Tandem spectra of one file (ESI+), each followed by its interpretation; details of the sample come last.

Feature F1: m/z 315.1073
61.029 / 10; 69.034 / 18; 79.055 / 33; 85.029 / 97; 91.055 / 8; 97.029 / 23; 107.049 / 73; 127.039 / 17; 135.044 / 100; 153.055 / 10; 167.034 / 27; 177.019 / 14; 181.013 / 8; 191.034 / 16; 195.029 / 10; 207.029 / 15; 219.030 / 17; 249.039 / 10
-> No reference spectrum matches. No confident formula. By mass alone: 153.055 C8H9O3+, 127.039 C6H7O3+, 107.049 C7H7O+, 97.029 C5H5O2+, 91.055 C7H7+, 85.029 C4H5O2+, 79.055 C6H7+. Retention 0.9 min.

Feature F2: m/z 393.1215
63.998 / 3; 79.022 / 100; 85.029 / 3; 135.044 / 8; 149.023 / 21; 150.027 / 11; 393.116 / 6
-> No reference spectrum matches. No confident formula. By mass alone: 149.023 C8H5O3+. Possible markers: 149.023 (phthalate). Retention 0.9 min.

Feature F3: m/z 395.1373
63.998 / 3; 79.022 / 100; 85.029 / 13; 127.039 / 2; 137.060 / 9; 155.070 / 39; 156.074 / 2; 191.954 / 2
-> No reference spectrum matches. No confident formula. By mass alone: 155.070 C8H11O3+, 85.029 C4H5O2+. Retention 0.9 min.

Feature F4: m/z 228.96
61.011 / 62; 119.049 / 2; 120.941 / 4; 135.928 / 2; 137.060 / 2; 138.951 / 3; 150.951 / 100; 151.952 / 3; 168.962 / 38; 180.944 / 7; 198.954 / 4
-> Reads as inorganic or metal-containing ion. Retention 0.9 min.

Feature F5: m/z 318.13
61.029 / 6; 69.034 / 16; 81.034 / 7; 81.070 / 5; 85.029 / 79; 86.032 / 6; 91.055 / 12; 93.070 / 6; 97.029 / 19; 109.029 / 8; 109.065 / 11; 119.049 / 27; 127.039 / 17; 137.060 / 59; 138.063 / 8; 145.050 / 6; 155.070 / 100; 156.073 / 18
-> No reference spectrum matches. No confident formula. By mass alone: 155.070 C8H11O3+, 145.050 C6H9O4+, 127.039 C6H7O3+, 109.065 C7H9O+, 109.029 C6H5O2+, 97.029 C5H5O2+, 93.070 C7H9+, 91.055 C7H7+, 85.029 C4H5O2+, 81.034 C5H5O+, 69.034 C4H5O+, 61.029 C2H5O2+. Retention 0.9 min.

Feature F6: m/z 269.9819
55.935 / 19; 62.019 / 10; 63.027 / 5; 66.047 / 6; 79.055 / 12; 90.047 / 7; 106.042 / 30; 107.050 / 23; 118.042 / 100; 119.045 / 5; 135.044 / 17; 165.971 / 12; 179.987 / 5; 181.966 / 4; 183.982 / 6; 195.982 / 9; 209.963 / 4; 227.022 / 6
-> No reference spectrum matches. No confident formula. Retention 1.0 min.

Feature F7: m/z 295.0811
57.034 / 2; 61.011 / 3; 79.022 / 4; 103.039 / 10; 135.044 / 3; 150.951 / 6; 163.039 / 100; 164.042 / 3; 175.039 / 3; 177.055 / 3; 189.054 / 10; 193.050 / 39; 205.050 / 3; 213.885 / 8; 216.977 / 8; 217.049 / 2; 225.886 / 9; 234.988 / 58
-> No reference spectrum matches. No confident formula. By mass alone: 103.039 C4H7O3+. Retention 1.1 min.

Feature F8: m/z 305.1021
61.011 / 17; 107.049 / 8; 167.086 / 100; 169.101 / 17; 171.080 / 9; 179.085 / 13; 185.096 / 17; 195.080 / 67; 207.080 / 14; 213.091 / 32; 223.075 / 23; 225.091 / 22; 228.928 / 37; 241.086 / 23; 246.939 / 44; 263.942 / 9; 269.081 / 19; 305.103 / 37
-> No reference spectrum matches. No confident formula. By mass alone: 169.101 C13H13+, 107.049 C7H7O+. Retention 1.1 min.

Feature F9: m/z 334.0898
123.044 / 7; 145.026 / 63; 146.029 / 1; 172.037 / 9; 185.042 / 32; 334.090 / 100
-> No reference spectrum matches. No confident formula. By mass alone: 123.044 C7H7O2+. Retention 1.1 min.

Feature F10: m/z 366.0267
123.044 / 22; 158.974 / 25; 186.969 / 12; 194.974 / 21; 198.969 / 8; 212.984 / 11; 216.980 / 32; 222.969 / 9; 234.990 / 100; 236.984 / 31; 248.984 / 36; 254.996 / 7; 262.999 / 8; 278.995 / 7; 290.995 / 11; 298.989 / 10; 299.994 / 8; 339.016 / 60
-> Reads as inorganic or metal-containing ion. Retention 1.1 min.

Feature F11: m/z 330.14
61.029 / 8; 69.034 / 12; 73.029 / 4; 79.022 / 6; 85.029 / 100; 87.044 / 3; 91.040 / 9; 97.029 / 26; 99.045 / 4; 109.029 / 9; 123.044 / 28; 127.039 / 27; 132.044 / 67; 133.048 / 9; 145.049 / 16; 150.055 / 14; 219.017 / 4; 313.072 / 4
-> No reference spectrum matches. No confident formula. By mass alone: 127.039 C6H7O3+, 123.044 C7H7O2+, 109.029 C6H5O2+, 97.029 C5H5O2+, 91.040 C3H7O3+, 85.029 C4H5O2+, 69.034 C4H5O+. Retention 1.1 min.

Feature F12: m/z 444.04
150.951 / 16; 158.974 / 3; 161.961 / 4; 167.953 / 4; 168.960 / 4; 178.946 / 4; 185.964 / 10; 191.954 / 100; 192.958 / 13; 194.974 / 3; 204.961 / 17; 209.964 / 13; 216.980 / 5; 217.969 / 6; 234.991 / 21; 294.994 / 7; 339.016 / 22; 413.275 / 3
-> Reads as inorganic or metal-containing ion. Retention 1.2 min.

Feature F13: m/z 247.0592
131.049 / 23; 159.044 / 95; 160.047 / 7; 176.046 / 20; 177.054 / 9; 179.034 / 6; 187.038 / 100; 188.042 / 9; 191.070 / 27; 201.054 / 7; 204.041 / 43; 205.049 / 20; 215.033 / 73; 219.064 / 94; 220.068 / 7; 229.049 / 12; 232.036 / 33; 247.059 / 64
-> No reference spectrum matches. No confident formula. Retention 1.2 min.

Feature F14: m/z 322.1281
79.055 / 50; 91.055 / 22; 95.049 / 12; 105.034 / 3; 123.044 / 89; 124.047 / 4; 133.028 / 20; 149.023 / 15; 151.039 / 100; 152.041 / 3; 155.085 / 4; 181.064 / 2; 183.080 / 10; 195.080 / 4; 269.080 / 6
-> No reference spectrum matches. No confident formula. By mass alone: 151.039 C8H7O3+, 149.023 C8H5O3+, 123.044 C7H7O2+, 95.049 C6H7O+, 91.055 C7H7+, 79.055 C6H7+. Possible markers: 149.023 (phthalate), 91.055 (benzyl or tropylium). Retention 1.2 min.

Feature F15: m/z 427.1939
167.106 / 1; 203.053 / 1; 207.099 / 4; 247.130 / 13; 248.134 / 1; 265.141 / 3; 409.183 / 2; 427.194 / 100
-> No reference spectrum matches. No confident formula. Retention 1.4 min.

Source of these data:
Organism: Euphorbiaceae
MS platform: Q-Exactive Plus
Study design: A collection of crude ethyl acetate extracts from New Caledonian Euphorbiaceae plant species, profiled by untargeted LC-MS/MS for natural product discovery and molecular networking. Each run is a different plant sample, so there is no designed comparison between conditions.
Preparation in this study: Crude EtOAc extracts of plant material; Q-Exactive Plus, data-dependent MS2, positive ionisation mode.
Setting: New Caledonia
Extract: ethyl acetate
Method: Q-Exactive Plus, ddMS2, positive mode
Material: plant crude extract
Data set: New Caledonian Euphorbiaceae part1
Tags: euphorbiaceae, new-caledonia
Repository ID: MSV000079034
